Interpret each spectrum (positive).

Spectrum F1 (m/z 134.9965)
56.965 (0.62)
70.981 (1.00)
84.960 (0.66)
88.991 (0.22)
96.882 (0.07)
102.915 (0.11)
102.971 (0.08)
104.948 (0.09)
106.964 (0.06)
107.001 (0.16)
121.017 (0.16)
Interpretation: Likely inorganic or metal-containing ion. Eluted at 24.7 min.

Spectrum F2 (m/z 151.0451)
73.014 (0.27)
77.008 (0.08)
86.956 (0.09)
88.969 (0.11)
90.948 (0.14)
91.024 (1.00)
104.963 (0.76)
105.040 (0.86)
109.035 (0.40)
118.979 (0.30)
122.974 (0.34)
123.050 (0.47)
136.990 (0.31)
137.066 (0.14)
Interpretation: Losses from the precursor: CO to 123.050, C2H2O to 109.035, CH2O2 to 105.040, C2H4O2 to 91.024. Eluted at 24.6 min.

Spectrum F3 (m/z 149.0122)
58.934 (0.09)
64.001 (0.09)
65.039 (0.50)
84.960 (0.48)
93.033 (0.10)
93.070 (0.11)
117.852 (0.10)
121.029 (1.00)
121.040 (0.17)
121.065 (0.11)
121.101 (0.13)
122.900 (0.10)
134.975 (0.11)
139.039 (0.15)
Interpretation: Likely inorganic or metal-containing ion. This scan alone may not settle the call. Eluted at 24.5 min.

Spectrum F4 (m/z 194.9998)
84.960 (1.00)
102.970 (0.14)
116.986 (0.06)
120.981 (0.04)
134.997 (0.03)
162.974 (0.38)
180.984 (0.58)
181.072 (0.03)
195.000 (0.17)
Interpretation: Likely inorganic or metal-containing ion. Eluted at 24.6 min.

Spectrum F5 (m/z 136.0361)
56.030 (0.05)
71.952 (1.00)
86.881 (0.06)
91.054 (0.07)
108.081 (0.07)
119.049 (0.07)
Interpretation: By mass alone: 91.054 C7H7+. Eluted at 24.7 min.

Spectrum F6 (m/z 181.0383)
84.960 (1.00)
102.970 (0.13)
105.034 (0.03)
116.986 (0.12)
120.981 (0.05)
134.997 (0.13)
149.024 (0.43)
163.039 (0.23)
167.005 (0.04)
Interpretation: Reads as calcium adduct ion (CaC4H13O5+). Eluted at 24.5 min.

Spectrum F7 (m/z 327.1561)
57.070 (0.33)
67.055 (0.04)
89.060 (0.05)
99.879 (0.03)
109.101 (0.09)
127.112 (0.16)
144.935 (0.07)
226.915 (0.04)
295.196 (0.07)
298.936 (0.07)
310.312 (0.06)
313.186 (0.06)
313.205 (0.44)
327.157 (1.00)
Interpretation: By mass alone: 109.101 C8H13+, 89.060 C4H9O2+, 67.055 C5H7+, 57.070 C4H9+. Eluted at 24.6 min.

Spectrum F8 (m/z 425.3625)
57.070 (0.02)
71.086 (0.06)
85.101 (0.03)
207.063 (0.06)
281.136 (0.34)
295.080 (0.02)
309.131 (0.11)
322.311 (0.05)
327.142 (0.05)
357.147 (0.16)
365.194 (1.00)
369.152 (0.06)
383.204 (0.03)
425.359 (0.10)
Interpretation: Composition C26H49O4+; not identified further. Another ion of the same compound would help confirm this. Some main peaks are unassigned, so the spectrum may be mixed. Eluted at 24.5 min.

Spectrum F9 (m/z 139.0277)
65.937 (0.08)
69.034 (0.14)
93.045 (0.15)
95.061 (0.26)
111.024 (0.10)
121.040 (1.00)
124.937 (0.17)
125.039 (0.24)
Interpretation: By mass alone: 69.034 C4H5O+. Eluted at 24.6 min.

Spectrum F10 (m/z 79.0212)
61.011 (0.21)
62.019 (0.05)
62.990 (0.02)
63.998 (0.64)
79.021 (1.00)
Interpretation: C2H6OS, seen as [M+H]+; assigned to Dimethyl sulfoxide, C[S+](C)[O-]. Eluted at 24.6 min.
Ranked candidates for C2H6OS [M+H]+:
  90% Dimethyl sulfoxide, C[S+](C)[O-]
  10% something else
Assigned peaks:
  79.021: C2H7OS+ precursor
  61.011: C2H5S+ (loss of H2O)

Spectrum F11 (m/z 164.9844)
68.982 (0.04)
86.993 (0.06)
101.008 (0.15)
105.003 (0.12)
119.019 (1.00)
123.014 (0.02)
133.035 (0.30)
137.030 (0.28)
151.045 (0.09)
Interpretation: Likely inorganic or metal-containing ion. This scan alone may not settle the call. Eluted at 24.5 min.

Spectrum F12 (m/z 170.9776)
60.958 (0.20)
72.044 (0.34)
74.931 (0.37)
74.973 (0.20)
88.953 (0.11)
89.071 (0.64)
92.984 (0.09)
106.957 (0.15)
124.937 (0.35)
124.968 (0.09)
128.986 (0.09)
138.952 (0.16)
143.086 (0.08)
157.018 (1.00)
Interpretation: Losses from the precursor: CH4O to 138.952, C2H6O to 124.937. Eluted at 24.6 min.

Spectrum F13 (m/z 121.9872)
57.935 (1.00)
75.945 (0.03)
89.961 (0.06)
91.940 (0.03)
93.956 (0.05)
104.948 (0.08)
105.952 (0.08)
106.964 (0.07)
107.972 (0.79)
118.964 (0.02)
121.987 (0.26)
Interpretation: Likely inorganic or metal-containing ion. Eluted at 24.5 min.

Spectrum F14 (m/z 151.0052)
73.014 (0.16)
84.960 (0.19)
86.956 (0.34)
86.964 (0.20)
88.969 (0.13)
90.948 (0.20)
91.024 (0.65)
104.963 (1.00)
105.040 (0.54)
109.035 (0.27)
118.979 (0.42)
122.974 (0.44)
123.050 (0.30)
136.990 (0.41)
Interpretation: Reads as iron adduct ion (FeC3H11O3+). Eluted at 24.7 min.

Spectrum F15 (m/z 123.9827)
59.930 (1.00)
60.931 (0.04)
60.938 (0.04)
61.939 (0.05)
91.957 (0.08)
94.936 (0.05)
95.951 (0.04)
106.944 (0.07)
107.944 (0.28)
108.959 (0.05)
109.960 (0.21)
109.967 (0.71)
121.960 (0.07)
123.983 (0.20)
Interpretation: Likely inorganic or metal-containing ion. Eluted at 24.7 min.

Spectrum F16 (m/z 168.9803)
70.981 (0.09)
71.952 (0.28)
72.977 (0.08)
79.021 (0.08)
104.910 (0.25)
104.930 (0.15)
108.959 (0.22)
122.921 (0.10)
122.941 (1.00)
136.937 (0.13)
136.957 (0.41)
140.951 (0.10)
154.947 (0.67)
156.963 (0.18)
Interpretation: Likely inorganic or metal-containing ion. Eluted at 24.7 min.

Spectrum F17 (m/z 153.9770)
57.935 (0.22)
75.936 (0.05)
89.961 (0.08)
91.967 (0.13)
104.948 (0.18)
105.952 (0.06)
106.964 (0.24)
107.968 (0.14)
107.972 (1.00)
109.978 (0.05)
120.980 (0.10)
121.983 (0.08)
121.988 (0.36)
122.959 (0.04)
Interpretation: Likely inorganic or metal-containing ion. Eluted at 24.5 min.

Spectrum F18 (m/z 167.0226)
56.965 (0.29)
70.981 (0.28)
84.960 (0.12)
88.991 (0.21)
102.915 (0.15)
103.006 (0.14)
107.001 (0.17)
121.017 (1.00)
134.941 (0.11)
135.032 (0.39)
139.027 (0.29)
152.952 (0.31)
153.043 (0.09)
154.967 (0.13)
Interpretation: Reads as calcium adduct ion (CaC3H11O5+). Eluted at 24.5 min.

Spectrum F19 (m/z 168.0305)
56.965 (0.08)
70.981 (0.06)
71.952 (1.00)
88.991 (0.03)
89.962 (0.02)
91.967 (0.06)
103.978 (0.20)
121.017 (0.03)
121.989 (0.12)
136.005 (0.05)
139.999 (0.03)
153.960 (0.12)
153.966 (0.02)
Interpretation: Likely inorganic or metal-containing ion. Eluted at 24.6 min.

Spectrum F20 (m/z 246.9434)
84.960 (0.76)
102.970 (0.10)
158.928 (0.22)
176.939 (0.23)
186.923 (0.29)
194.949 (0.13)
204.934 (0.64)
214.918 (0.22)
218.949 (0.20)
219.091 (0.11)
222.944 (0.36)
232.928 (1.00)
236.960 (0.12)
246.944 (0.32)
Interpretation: Likely inorganic or metal-containing ion. Eluted at 24.7 min.

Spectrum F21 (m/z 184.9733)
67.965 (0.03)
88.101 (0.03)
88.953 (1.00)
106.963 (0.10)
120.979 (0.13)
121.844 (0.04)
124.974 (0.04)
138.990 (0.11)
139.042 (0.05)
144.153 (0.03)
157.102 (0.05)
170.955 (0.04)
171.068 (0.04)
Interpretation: Likely inorganic or metal-containing ion. Eluted at 24.7 min.

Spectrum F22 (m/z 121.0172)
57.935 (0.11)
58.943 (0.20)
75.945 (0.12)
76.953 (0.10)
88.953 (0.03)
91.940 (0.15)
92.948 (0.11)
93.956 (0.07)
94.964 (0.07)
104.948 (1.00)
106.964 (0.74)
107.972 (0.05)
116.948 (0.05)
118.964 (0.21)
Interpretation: Likely inorganic or metal-containing ion. Eluted at 24.5 min.

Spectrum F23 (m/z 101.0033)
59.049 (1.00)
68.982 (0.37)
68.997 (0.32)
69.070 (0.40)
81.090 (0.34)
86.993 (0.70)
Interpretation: Composition C2H6NaOS+; not identified further. Another ion of the same compound would help confirm this. Eluted at 24.5 min.

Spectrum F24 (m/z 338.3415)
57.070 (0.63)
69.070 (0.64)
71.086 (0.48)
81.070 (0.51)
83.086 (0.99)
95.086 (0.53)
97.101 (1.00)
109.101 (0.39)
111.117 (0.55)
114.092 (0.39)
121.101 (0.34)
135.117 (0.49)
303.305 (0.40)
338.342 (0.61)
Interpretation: Ion C22H44NO+, likely [M+H]+ of C22H43NO; structure open. Likely class: Fatty Acyls. Eluted at 24.5 min.
Assigned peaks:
  338.342: C22H44NO+ precursor
  303.305: C22H39+ (loss of H2O + NH3)
  135.117: C10H15+
  121.101: C9H13+
  114.092: C6H12NO+
  111.117: C8H15+
  109.101: C8H13+
  97.101: C7H13+
  95.086: C7H11+
  83.086: C6H11+
  81.070: C6H9+
  71.086: C5H11+
  69.070: C5H9+
  57.070: C4H9+

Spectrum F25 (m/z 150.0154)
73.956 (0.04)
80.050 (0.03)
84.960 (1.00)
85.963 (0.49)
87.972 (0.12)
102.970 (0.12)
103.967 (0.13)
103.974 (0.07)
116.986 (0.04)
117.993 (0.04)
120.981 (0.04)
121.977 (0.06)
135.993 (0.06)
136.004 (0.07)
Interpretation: Likely inorganic or metal-containing ion. Eluted at 24.6 min.

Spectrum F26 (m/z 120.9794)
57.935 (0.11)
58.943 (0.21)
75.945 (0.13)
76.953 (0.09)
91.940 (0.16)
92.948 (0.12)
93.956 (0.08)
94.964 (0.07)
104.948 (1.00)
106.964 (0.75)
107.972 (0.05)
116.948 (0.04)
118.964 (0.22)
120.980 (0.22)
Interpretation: Likely inorganic or metal-containing ion. Eluted at 24.5 min.

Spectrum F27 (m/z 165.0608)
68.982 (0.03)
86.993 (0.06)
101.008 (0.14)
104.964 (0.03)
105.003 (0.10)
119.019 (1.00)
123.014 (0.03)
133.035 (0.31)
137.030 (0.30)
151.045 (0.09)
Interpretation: Reads as magnesium adduct ion (MgC4H13O5+). Eluted at 24.6 min.

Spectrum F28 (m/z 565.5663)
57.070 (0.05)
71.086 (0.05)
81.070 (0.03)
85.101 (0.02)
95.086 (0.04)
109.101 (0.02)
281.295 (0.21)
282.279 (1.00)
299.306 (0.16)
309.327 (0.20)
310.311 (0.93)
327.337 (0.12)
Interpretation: [M+H]+ of C36H72N2O2; probably N-[2-(hexadecanoylamino)ethyl]octadecanamide, CCCCCCCCCCCCCCCCCC(=O)NCCNC(=O)CCCCCCCCCCCCCCC or a near isomer. Likely class: Fatty Acyls. Eluted at 24.6 min.
Ranked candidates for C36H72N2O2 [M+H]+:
  73% N-[2-(hexadecanoylamino)ethyl]octadecanamide, CCCCCCCCCCCCCCCCCC(=O)NCCNC(=O)CCCCCCCCCCCCCCC
  27% something else
Assigned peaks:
  327.337: C20H43N2O+
  310.311: C20H40NO+
  309.327: C20H41N2+
  299.306: C18H39N2O+
  282.279: C18H36NO+
  281.295: C18H37N2+
  71.086: C5H11+
  57.070: C4H9+

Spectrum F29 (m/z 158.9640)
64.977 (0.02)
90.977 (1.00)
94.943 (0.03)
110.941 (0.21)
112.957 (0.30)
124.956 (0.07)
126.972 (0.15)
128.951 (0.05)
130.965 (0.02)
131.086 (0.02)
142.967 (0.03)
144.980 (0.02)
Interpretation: Likely inorganic or metal-containing ion. Eluted at 24.6 min.

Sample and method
Acquired on: Q Exactive HF
Material: river surface water
Extract: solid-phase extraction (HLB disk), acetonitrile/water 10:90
Method: LC-HRMS Q Exactive HF, positive mode
Setting: river, Luxembourg monitoring
Data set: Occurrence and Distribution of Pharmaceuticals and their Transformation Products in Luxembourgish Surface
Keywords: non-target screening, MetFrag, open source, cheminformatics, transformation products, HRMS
